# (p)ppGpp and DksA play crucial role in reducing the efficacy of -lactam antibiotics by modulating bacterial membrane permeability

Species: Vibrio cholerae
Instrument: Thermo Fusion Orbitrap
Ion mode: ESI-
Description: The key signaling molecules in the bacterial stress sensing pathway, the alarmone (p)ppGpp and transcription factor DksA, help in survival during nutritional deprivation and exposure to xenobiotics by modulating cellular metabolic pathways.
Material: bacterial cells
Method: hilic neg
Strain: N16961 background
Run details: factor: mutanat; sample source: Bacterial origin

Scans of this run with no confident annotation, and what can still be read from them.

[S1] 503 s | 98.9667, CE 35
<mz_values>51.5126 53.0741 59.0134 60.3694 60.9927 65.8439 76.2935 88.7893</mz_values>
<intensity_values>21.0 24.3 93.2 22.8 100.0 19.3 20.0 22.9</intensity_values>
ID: Ion formula probably CH2ClO3-. The selected precursor is its M+2 isotope peak. The spectrum may be mixed.

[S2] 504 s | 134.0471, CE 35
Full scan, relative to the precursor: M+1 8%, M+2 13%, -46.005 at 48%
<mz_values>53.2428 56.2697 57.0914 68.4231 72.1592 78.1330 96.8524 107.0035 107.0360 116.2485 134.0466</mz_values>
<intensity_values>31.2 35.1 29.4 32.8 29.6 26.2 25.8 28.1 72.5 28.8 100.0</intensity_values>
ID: Ion formula C5H4N5-; adduct and structure open. This scan alone may not settle the call. Much of the strong signal is not assigned to this ion.

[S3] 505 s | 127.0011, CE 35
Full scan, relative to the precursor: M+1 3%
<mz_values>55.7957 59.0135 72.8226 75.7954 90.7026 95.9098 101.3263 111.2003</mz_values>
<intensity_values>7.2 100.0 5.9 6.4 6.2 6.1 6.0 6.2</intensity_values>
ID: Ion formula probably C3H4NaO4-. This ion alone may not settle the call. (p = 0.88).
Peaks: m/z 59.0135 C2H3O2- (CHNaO2 lost)

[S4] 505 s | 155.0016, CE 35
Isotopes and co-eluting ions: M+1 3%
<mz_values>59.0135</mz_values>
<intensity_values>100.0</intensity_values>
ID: Ion formula probably C3H7O5S-. This spectrum alone may not be enough to confirm it. (p = 0.84).
Peaks: m/z 59.0135 C2H3O2- (CH4O3S lost)
Possible structures for C3H8O5S [M-H]- (probability): LLQ, O=S(=O)(O)CC(O)CO (45%) | 2,2-dihydroxypropane-1-sulfonic acid, CC(O)(O)CS(=O)(=O)O (3%) | something else (52%)

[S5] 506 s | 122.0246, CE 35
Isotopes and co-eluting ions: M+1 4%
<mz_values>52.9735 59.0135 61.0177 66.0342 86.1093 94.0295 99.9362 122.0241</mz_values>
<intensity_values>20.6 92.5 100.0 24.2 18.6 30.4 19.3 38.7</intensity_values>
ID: C6H4NO2-; most likely C6H5NO2 as [M-H]-. No structure assigned.

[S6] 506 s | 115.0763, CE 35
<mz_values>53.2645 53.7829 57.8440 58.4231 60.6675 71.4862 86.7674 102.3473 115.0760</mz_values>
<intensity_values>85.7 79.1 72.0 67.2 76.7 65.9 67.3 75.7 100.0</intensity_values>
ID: Ion formula probably C6H11O2-. This scan alone may not settle the call. Much of the strong signal is not assigned to this ion. The spectrum may be mixed.

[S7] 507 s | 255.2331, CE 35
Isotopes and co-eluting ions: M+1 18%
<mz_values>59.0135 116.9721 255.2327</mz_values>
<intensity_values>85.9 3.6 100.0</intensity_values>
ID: C16H31O2-; most likely C16H32O2 as [M-H]-. No structure assigned. (p = 0.79).
Peaks: m/z 59.0135 C2H3O2- | m/z 255.2327 precursor
Possible structures for C16H32O2 [M-H]- (probability): Palmitic acid, CCCCCCCCCCCCCCCC(=O)O (35%) | Tetradecyl acetate, CCCCCCCCCCCCCCOC(C)=O (11%) | something else (54%)

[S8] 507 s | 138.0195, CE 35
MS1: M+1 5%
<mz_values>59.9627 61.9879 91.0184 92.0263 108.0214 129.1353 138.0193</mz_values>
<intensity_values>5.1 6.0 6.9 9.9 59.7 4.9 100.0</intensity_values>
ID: C6H4NO3-; most likely C6H5NO3 as [M-H]-. No structure assigned.

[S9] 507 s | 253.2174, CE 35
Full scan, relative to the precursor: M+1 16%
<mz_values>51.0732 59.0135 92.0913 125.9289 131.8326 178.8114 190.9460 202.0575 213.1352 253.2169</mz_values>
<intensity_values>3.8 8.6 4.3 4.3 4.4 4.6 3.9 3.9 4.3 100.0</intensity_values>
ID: Ion formula probably C16H29O2-.

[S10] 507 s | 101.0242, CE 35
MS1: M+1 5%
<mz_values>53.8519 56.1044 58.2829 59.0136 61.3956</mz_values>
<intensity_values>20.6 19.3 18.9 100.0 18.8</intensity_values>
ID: Ion formula C4H5O3-; adduct and structure open. This scan alone may not settle the call. (p = 0.98).
Peaks: m/z 59.0136 C2H3O2- (C2H2O lost)

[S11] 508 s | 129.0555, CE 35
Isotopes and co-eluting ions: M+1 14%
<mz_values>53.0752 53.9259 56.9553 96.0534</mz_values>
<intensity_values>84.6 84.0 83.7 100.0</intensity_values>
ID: Ion formula probably C6H9O3-. Much of the strong signal is not assigned to this ion.

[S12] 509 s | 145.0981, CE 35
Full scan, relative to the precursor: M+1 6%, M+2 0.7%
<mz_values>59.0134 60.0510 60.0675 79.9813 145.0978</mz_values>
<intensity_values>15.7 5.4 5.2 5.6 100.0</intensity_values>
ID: C6H13N2O2-; most likely C6H14N2O2 as [M-H]-. No structure assigned.

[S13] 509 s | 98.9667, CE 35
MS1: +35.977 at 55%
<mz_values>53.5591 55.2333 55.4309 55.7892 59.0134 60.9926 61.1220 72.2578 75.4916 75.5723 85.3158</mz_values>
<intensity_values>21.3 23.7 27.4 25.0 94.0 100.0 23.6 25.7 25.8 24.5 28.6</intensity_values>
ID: Ion formula probably CH2ClO3-. The selected precursor is its M+2 isotope peak.

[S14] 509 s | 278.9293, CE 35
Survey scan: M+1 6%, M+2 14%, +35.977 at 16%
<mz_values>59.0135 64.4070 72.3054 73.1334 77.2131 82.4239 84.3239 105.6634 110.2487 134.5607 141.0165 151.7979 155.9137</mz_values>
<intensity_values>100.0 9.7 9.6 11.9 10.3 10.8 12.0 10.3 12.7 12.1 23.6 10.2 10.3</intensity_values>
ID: Likely salt cluster ion: C4H6O8ClNaK-. This scan alone may not settle the call. (p = 0.94)

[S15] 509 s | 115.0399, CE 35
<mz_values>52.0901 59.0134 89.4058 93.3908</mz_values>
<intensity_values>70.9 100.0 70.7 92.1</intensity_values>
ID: Ion formula C5H7O3-; adduct and structure open. This scan alone may not settle the call. Much of the strong signal is not assigned to this ion. The spectrum may be mixed.

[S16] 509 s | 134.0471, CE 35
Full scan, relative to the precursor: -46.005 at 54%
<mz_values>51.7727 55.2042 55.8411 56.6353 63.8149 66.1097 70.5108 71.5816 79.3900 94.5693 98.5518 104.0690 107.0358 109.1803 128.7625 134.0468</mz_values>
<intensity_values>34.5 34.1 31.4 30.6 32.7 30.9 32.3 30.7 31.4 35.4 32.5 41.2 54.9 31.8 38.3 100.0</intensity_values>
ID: Ion formula C5H4N5-; adduct and structure open. This scan alone may not settle the call. Much of the strong signal is not assigned to this ion.

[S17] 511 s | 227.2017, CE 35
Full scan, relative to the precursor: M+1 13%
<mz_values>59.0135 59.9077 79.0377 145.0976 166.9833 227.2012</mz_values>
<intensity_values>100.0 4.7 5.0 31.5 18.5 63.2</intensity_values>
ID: C14H27O2-; most likely C14H28O2 as [M-H]-. No structure assigned. (p = 0.73).
Peaks: m/z 59.0135 C2H3O2- | m/z 227.2012 precursor
Possible structures for C14H28O2 [M-H]- (probability): Dodecyl acetate, CCCCCCCCCCCCOC(C)=O (25%) | something else (75%)

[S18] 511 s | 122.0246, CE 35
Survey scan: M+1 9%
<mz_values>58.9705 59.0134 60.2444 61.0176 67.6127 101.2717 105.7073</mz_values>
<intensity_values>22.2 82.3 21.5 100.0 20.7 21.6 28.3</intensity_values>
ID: Ion formula probably C6H4NO2-.

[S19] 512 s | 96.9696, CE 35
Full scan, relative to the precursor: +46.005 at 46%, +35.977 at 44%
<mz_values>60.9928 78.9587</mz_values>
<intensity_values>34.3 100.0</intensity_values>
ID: CH2ClO3-; most likely CH3ClO3 as [M-H]-. No structure assigned. This scan alone may not settle the call. (p = 0.77).
Peaks: m/z 60.9928 CHO3- (HCl lost) | m/z 78.9587 CClO2- (H2O lost)
Possible structures (probability): chloromethanetriol, OC(O)(O)Cl as [M-H]- (32%) | Carbonic acid, O=C(O)O as [M+Cl]- (6%) | something else (62%)
